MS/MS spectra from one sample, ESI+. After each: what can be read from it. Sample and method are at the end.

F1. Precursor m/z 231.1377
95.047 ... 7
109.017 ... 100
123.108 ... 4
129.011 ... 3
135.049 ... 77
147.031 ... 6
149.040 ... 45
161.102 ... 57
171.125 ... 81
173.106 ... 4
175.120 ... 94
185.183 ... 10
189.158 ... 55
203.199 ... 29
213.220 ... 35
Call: The ion is C15H19O2+. A better scan would help confirm this. Some main peaks are unassigned, so the spectrum may be mixed. Retention 547 s.

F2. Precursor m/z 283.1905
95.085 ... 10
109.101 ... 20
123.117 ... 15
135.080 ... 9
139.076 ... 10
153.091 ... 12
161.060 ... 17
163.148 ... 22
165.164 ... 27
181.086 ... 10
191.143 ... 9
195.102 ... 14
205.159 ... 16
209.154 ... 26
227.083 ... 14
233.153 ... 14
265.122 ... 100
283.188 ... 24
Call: Ion C16H27O4+, likely [M+H]+ of C16H26O4; structure open. Retention 581 s.
Peaks: m/z 283.188 C16H27O4+ (precursor) | m/z 233.153 C15H21O2+ loss of CH6O2 | m/z 209.154 C13H21O2+ loss of C3H6O2 | m/z 205.159 C14H21O+ loss of C2H6O3 | m/z 195.102 C11H15O3+ loss of C5H12O | m/z 191.143 C13H19O+ loss of C3H8O3 | m/z 181.086 C10H13O3+ loss of C6H14O | m/z 165.164 C12H21+ loss of C4H6O4 | m/z 163.148 C12H19+ loss of C4H8O4 | m/z 153.091 C9H13O2+ loss of C7H14O2 | m/z 139.076 C8H11O2+ loss of C8H16O2 | m/z 135.080 C9H11O+ loss of C7H16O3 | m/z 123.117 C9H15+ loss of C7H12O4 | m/z 109.101 C8H13+ loss of C8H14O4 | m/z 95.085 C7H11+ loss of C9H16O4

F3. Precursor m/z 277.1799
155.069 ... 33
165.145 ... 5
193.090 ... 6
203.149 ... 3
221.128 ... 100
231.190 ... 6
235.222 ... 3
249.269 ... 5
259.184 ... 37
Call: The ion is C17H25O3+. A better scan would help confirm this. Some main peaks are unassigned, so the spectrum may be mixed. Retention 599 s.

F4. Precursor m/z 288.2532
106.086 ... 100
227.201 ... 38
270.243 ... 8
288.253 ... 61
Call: [M+H]+ of C16H33NO3; a weak lead is Lauryl diethanolamide, CCCCCCCCCCCC(=O)N(CCO)CCO or something close to it. Class: Fatty Acyls. Retention 589 s.
Candidates for C16H33NO3 [M+H]+, with the chance of each: Lauryl diethanolamide, CCCCCCCCCCCC(=O)N(CCO)CCO, p=0.67 | something else, p=0.33
Peaks: m/z 288.253 C16H34NO3+ (precursor) | m/z 270.243 C16H32NO2+ loss of H2O | m/z 227.201 C14H27O2+ loss of C2H7NO | m/z 106.086 C4H12NO2+ loss of C12H22O

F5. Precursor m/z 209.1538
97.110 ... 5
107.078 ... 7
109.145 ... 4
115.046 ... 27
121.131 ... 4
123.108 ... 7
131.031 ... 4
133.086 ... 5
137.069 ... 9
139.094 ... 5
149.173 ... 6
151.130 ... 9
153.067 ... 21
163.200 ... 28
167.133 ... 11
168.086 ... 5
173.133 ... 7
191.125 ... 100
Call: The ion is C13H21O2+. A better scan would help confirm this. Some main peaks are unassigned, so the spectrum may be mixed. Retention 578 s.

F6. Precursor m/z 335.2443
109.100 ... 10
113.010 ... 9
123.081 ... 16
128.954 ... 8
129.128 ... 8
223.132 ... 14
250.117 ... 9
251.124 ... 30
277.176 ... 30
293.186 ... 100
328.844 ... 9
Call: Small ions: 129.128 C8H17O+, 123.081 C8H11O+, 109.100 C8H13+. No formula scored well. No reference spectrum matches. Retention 416 s.

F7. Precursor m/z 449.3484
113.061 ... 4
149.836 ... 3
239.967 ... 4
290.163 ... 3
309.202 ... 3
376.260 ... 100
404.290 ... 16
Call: Precursor loses C2H7N to 404.290. Candidate ion formulas, none certain: C25H45N4O3+ 0.31. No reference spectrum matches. Retention 510 s.

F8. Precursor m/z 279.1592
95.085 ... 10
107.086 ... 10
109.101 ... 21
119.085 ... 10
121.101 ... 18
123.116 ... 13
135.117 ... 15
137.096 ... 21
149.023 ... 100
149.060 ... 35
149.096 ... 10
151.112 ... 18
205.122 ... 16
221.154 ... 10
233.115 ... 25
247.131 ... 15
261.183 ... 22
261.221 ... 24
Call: Ion C16H23O4+, likely [M+H]+ of C16H22O4; structure open. Class: Benzene and substituted derivatives. Retention 559 s.
Candidates for C16H22O4 [M+H]+, with the chance of each: Dibutyl phthalate, CCCCOC(=O)c1ccccc1C(=O)OCCCC, p=0.16 | Diisobutyl phthalate, CC(C)COC(=O)c1ccccc1C(=O)OCC(C)C, p=0.05 | something else, p=0.79
Peaks: m/z 221.154 C14H21O2+ loss of C2H2O2 | m/z 205.122 C13H17O2+ loss of C3H6O2 | m/z 151.112 C10H15O+ loss of C6H8O3 | m/z 149.096 C10H13O+ loss of C6H10O3 | m/z 149.060 C9H9O2+ loss of C7H14O2 | m/z 149.023 C8H5O3+ loss of C8H18O | m/z 137.096 C9H13O+ loss of C7H10O3 | m/z 135.117 C10H15+ loss of C6H8O4 | m/z 123.116 C9H15+ loss of C7H8O4 | m/z 121.101 C9H13+ loss of C7H10O4 | m/z 119.085 C9H11+ loss of C7H12O4 | m/z 109.101 C8H13+ loss of C8H10O4 | m/z 107.086 C8H11+ loss of C8H12O4 | m/z 95.085 C7H11+ loss of C9H12O4

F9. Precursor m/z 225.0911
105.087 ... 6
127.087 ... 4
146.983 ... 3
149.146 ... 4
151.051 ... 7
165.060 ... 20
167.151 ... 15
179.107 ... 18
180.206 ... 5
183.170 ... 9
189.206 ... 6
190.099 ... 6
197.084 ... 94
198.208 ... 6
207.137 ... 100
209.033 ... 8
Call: The ion is C15H13O2+. A better scan would help confirm this. Some main peaks are unassigned, so the spectrum may be mixed. Retention 515 s.

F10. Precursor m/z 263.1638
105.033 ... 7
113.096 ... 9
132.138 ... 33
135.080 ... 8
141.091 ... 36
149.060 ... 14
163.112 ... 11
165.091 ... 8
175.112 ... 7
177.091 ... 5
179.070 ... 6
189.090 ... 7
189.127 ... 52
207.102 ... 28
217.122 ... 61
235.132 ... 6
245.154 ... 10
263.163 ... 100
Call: Ion C16H23O3+, likely [M+H]+ of C16H22O3; structure open. Retention 537 s.
Peaks: m/z 263.163 C16H23O3+ (precursor) | m/z 245.154 C16H21O2+ loss of H2O | m/z 235.132 C14H19O3+ loss of C2H4 | m/z 217.122 C14H17O2+ loss of C2H6O | m/z 207.102 C12H15O3+ loss of C4H8 | m/z 189.127 C13H17O+ loss of C3H6O2 | m/z 189.090 C12H13O2+ loss of C4H10O | m/z 179.070 C10H11O3+ loss of C6H12 | m/z 177.091 C11H13O2+ loss of C5H10O | m/z 175.112 C12H15O+ loss of C4H8O2 | m/z 165.091 C10H13O2+ loss of C6H10O | m/z 163.112 C11H15O+ loss of C5H8O2 | m/z 149.060 C9H9O2+ loss of C7H14O | m/z 141.091 C8H13O2+ loss of C8H10O | m/z 135.080 C9H11O+ loss of C7H12O2 | m/z 113.096 C7H13O+ loss of C9H10O2 | m/z 105.033 C7H5O+ loss of C9H18O2

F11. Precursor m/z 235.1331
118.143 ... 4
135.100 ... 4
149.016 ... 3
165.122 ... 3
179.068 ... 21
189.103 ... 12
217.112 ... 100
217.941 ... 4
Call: The ion is C14H19O3+. A better scan would help confirm this. Some main peaks are unassigned, so the spectrum may be mixed. Retention 510 s.

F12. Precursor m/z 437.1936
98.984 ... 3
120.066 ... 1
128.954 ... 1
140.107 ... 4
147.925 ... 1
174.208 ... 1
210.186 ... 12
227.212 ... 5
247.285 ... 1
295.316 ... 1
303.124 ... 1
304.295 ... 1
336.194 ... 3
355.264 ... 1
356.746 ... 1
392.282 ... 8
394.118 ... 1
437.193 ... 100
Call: Small ions: 140.107 C8H14NO+, 120.066 C4H10NO3+. No formula scored well. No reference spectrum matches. Retention 535 s.

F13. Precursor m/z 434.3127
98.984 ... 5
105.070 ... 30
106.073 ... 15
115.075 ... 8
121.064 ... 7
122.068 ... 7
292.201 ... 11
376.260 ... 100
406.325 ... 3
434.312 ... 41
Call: Small ions: 121.064 C8H9O+, 115.075 C6H11O2+, 105.070 C8H9+. No formula scored well. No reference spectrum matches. Retention 422 s.

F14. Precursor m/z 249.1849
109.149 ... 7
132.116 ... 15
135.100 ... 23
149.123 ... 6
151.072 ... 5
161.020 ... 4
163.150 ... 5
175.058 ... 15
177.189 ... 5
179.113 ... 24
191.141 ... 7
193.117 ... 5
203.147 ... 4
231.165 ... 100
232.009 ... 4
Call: The ion is C16H25O2+. A better scan would help confirm this. Some main peaks are unassigned, so the spectrum may be mixed. Retention 568 s.

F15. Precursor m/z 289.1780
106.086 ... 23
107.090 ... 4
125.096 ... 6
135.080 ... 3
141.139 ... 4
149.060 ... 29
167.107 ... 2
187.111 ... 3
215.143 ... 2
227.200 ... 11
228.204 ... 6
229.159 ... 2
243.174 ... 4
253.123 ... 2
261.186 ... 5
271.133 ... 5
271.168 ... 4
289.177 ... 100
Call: Precursor loses H2O to 271.168. Small ions: 141.139 C8H17N2+, 135.080 C9H11O+, 125.096 C8H13O+. No formula scored well. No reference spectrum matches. Retention 519 s.

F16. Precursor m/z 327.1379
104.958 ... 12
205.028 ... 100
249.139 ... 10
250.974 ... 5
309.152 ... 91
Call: Ion formula probably C23H19O2+. A better scan would help confirm this. Some main peaks are unassigned, so the spectrum may be mixed. Retention 604 s.

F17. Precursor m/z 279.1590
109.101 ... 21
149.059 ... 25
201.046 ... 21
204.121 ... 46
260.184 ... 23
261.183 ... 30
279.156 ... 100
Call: Ion formula probably C16H23O4+. Retention 405 s.

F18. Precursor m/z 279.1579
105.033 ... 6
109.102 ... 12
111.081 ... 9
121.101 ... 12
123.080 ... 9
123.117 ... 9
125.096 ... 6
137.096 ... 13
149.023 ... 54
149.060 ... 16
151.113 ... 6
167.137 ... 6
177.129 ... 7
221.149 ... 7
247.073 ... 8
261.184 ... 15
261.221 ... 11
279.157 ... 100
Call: Ion C16H23O4+, likely [M+H]+ of C16H22O4; structure open. A better scan would help confirm this. Retention 501 s.
Candidates for C16H22O4 [M+H]+, with the chance of each: Dibutyl phthalate, CCCCOC(=O)c1ccccc1C(=O)OCCCC, p=0.13 | Octyl hydrogen phthalate, CCCCCCCCOC(=O)c1ccccc1C(=O)O, p=0.03 | Diisobutyl phthalate, CC(C)COC(=O)c1ccccc1C(=O)OCC(C)C, p=0.03 | something else, p=0.81
Peaks: m/z 279.157 C16H23O4+ (precursor) | m/z 149.060 C9H9O2+ loss of C7H14O2 | m/z 149.023 C8H5O3+ loss of C8H18O | m/z 137.096 C9H13O+ loss of C7H10O3 | m/z 125.096 C8H13O+ loss of C8H10O3 | m/z 123.117 C9H15+ loss of C7H8O4 | m/z 123.080 C8H11O+ loss of C8H12O3 | m/z 121.101 C9H13+ loss of C7H10O4 | m/z 111.081 C7H11O+ loss of C9H12O3 | m/z 109.102 C8H13+ loss of C8H10O4 | m/z 105.033 C7H5O+ loss of C9H18O3

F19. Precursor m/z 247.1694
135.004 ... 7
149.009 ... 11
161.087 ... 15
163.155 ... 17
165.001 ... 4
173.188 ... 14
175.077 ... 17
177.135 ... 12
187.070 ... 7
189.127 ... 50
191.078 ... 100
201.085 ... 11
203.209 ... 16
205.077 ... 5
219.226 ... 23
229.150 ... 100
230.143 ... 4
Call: The ion is C16H23O2+. A better scan would help confirm this. Some main peaks are unassigned, so the spectrum may be mixed. Retention 607 s.

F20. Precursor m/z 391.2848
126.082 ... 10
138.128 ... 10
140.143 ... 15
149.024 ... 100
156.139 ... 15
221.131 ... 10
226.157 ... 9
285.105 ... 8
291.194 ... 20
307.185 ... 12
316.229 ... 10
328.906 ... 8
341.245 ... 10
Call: Small ions: 156.139 C9H18NO+, 140.143 C9H18N+, 138.128 C9H16N+. No formula scored well. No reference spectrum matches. Retention 499 s.

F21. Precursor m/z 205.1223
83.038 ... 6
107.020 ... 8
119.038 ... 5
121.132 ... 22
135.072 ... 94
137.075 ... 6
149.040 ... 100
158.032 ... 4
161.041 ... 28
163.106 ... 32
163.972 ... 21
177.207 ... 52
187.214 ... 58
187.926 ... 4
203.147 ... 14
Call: The ion is C13H17O2+. A better scan would help confirm this. Some main peaks are unassigned, so the spectrum may be mixed. Retention 555 s.

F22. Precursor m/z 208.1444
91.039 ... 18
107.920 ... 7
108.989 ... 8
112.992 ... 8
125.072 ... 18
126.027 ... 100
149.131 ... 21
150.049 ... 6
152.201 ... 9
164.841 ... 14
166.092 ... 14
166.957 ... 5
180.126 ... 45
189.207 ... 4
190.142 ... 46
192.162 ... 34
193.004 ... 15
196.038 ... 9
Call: The ion is C11H18N3O+. A better scan would help confirm this. Some main peaks are unassigned, so the spectrum may be mixed. Retention 466 s.

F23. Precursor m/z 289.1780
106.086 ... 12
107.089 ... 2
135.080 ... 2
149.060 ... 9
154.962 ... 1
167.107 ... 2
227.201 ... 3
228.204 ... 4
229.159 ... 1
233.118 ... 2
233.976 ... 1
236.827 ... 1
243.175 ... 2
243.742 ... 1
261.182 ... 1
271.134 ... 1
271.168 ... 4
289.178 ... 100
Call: Precursor loses H2O to 271.168. Small ions: 167.107 C10H15O2+, 135.080 C9H11O+. No formula scored well. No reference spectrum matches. Retention 580 s.

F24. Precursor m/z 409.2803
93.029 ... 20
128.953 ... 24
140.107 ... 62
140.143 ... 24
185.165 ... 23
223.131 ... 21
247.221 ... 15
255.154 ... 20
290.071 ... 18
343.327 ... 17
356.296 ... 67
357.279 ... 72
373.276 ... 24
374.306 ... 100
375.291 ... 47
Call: Ion formula probably C21H37N4O4+. Another ion of the same compound would help confirm this. Retention 596 s.

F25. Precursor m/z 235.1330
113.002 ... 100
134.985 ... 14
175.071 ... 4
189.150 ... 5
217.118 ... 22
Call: The ion is C14H19O3+. A better scan would help confirm this. Some main peaks are unassigned, so the spectrum may be mixed. Retention 404 s.

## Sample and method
Organism or sample type: Homo sapiens
Instrument: LTQ Orbitrap Velos
Preparation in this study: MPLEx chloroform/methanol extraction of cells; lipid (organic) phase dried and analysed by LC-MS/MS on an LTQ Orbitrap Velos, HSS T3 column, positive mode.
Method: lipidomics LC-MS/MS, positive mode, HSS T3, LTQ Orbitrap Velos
Time: 0 h
Treatment: mock infection (no virus)
Material: primary lung fibroblasts
Project: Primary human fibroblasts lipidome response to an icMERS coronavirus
